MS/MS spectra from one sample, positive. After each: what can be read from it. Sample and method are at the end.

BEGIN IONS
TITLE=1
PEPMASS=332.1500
84.962 35
105.035 262
106.037 32
149.060 999 C9H9O2+ (*CCOC(=O)c1ccccc1)
150.062 114
158.928 86
176.937 32
186.923 46
194.949 54
204.934 54
214.919 78
222.946 39
232.926 94
250.937 222
END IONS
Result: [M+NH4]+ of C18H18O5, probably Diethylene glycol dibenzoate, O=C(OCCOCCOC(=O)c1ccccc1)c1ccccc1. Likely class: Benzene and substituted derivatives. RT 5.1 min.
Possible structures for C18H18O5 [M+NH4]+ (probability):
  Diethylene glycol dibenzoate, O=C(OCCOCCOC(=O)c1ccccc1)c1ccccc1, p=87%
  1-(1-benzoyloxyethoxy)ethyl benzoate, CC(OC(=O)c1ccccc1)OC(C)OC(=O)c1ccccc1, p=4%
  not listed, p=9%

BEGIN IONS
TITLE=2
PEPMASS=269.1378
105.069 30
135.042 63
139.039 111 C7H7O3+
153.055 216 C8H9O3+
154.061 34
209.117 999 C12H17O3+
210.120 91
END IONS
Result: [M+H]+ of C14H20O5; best candidate, uncertain: CCCCCc1oc(CCC(=O)O)c(C(=O)O)c1C. RT 4.7 min.
Possible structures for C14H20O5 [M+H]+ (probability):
  CCCCCc1oc(CCC(=O)O)c(C(=O)O)c1C, p=62%
  not listed, p=38%

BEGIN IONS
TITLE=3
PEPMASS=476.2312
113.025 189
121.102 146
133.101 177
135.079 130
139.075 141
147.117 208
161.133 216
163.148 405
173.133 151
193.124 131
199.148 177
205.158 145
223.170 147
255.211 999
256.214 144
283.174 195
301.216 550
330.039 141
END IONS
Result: Fragments with one fitting formula: 163.148 C12H19+, 161.133 C12H17+, 147.117 C11H15+, 133.101 C10H13+, 121.102 C9H13+. No confident formula. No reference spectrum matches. RT 4.8 min.

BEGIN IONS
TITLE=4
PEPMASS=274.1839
67.056 120
69.072 108
81.071 568 C6H9+
91.055 142 C7H7+
93.070 123 C7H9+
95.086 698 C7H11+
105.071 136 C8H9+
119.086 272 C9H11+
127.021 162 C6H7OS+
133.102 152 C10H13+
135.117 416 C10H15+
137.133 332 C10H17+
161.133 448 C12H17+
169.105 999 C10H17S+
179.142 121 C12H19O+
183.121 134 C11H19S+
229.125 110 C12H21O2S+
234.951 170
END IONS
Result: Best ion formula, uncertain: C14H28NO2S+. RT 4.7 min.

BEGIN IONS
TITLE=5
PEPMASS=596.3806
126.055 538 C6H8NO2+
138.054 937 C7H8NO2+
144.066 223 C6H10NO3+
159.116 128
168.065 594 C8H10NO3+
186.075 539
204.086 999 C8H14NO5+
236.948 98
357.276 120
374.122 124
377.162 155
417.156 105
423.172 165
435.166 150
535.180 174
536.194 105
593.331 483
594.332 166
END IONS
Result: Ion C32H54NO9+, likely [M+H]+ of C32H53NO9; structure open. This scan alone may not settle the call. RT 4.6 min.
Possible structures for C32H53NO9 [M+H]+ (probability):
  CC(=O)NC1C(OC2CC3C4CCC(C(C)CCC(=O)O)C4(C)CCC3C3(C)CCC(O)CC23)OC(CO)C(O)C1O, p=8%
  CC(=O)NC1C(OC2CCC3(C)C(C2)CC(O)C2C3CCC3(C)C(C(C)CCC(=O)O)CCC23)OC(CO)C(O)C1O, p=6%
  CC(=O)NC1C(OC2CC3CC(O)CCC3(C)C3CCC4(C)C(C(C)CCC(=O)O)CCC4C23)OC(CO)C(O)C1O, p=4%
  CC(=O)NC1C(OC2CCC3(C)C(CCC4C3CC(O)C3(C)C(C(C)CCC(=O)O)CCC43)C2)OC(CO)C(O)C1O, p=4%
  CC(=O)NC1C(OC2CCC3(C)C(C2)C(O)CC2C4CCC(C(C)CCC(=O)O)C4(C)CCC23)OC(CO)C(O)C1O, p=3%
  not listed, p=75%

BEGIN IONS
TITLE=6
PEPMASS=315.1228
77.007 59
85.030 464
93.071 66
105.033 347 C7H5O+
135.118 55 C10H15+
144.102 66
149.060 999 C9H9O2+
149.134 49
150.064 94
154.941 52
155.140 47
158.929 52
176.938 72
194.951 55
222.940 67
232.928 87
250.939 162
257.175 144
END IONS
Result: Best ion formula, uncertain: C18H19O5+. RT 4.9 min.
Possible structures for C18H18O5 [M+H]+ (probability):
  Diethylene glycol dibenzoate, O=C(OCCOCCOC(=O)c1ccccc1)c1ccccc1, p=44%
  not listed, p=56%

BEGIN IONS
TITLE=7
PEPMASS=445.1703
151.111 66 C10H15O+
167.107 41 C10H15O2+
209.118 999 C12H17O3+
210.122 129
217.156 33
235.168 42
251.128 303 C14H19O4+
252.130 38
269.136 31
END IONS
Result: Best ion formula, uncertain: C20H29O11+. This ion alone may not settle the call. RT 4.7 min.

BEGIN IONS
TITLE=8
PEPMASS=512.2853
121.101 199 C9H13+
133.102 136 C10H13+
135.118 112
141.017 91
149.132 95 C11H17+
159.118 94
173.131 111
193.122 137 C12H17O2+
211.147 90
253.195 290 C19H25+
255.211 470 C19H27+
273.222 490 C19H29O+
274.227 95
299.201 106 C20H27O2+
301.217 610 C20H29O2+
302.217 105
319.227 999 C20H31O3+
320.229 296
END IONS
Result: Ion C26H42NO9+, likely [M+NH4]+ of C26H38O9; structure open. RT 5.0 min.

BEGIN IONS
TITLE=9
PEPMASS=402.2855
81.070 97 C6H9+
85.028 50 C4H5O2+
93.069 39 C7H9+
95.086 165 C7H11+
107.085 50 C8H11+
121.102 111 C9H13+
137.132 209 C10H17+
144.101 106
155.143 364 C10H19O+
163.148 334 C12H19+
164.150 48
168.102 124 C9H14NO2+
181.159 80 C12H21O+
199.169 92 C12H23O2+
241.179 58 C14H25O3+
261.100 62
325.198 73
402.287 999 precursor
END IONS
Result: Ion C21H40NO6+, likely [M+H]+ of C21H39NO6; structure open. RT 4.5 min.

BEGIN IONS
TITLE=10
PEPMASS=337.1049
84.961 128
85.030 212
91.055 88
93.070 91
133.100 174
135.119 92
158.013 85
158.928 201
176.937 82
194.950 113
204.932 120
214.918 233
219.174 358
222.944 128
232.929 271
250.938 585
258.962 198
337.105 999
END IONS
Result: Best ion formula, uncertain: C18H18NaO5+. This ion alone may not settle the call. Much of the strong signal is not assigned to this ion. RT 4.6 min.

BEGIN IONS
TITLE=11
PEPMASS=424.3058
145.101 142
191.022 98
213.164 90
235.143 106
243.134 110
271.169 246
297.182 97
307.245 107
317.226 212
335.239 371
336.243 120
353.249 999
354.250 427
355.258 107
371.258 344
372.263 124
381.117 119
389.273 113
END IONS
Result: Best ion formula, uncertain: C24H42NO5+. RT 4.8 min.

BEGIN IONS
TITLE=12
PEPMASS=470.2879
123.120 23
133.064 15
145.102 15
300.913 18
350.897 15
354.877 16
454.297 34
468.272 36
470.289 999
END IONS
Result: Composition C26H41NNaO5+; not identified further. This ion alone may not settle the call. RT 5.0 min.

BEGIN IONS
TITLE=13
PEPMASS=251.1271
116.989 36
121.028 49 C7H5O2+
135.045 198 C8H7O2+
136.048 44
139.039 285 C7H7O3+
140.035 30
147.025 36
153.055 421 C8H9O3+
154.058 44
209.117 999 C12H17O3+
210.122 71
234.950 34
END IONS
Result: Ion C14H19O4+, likely [M+H]+ of C14H18O4; structure open. RT 4.7 min.

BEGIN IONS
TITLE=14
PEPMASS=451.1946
133.100 76
137.131 129
141.018 84 C6H5O4+
161.132 135 C12H17+
179.142 87 C12H19O+
195.101 152 C11H15O3+
196.105 57
197.191 87 C13H25O+
219.138 88 C14H19O2+
221.153 89 C14H21O2+
225.185 75 C14H25O2+
237.113 96 C13H17O4+
257.156 83
267.089 73
275.162 999 C15H24NaO3+
276.166 182
277.144 105 C16H21O4+
277.175 77
END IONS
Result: Best ion formula, uncertain: C21H32NaO9+. This scan alone may not settle the call. RT 4.5 min.

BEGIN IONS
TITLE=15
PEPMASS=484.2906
133.104 50
141.018 197 C6H5O4+
145.101 84 C11H13+
147.119 72
159.028 50 C6H7O5+
159.117 63 C12H15+
173.132 78 C13H17+
199.148 94 C15H19+
215.179 130 C16H23+
255.210 999 C19H27+
256.214 229
273.221 496 C19H29O+
274.226 103
281.107 52
299.117 48
307.189 60
309.205 73
412.285 62
END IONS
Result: [M+NH4]+ of C25H38O8; probably Androsterone glucuronide, CC12CCC3C(CCC4CC(OC5OC(C(=O)O)C(O)C(O)C5O)CCC43C)C1CCC2=O or a near isomer. Likely class: Steroids and steroid derivatives. RT 4.8 min.
Possible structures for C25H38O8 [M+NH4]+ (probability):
  Androsterone glucuronide, CC12CCC3C(CCC4CC(OC5OC(C(=O)O)C(O)C(O)C5O)CCC43C)C1CCC2=O, p=73%
  5alpha-dihydrotestosterone 17-O-(beta-glucuronate), CC12CCC(=O)CC1CCC1C2CCC2(C)C(OC3OC(C(=O)O)C(O)C(O)C3O)CCC12, p=5%
  not listed, p=22%

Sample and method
Organism: Homo sapiens
MS platform: impact
Study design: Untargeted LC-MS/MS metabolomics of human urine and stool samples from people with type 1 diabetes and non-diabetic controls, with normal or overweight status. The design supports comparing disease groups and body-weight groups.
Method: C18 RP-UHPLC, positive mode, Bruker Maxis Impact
Clinical group: non-type 1 diabetes
Material: Urine
Project: SEED - Disease-associated microbial species, for disease diagnosis and preventionof Type I diabetes
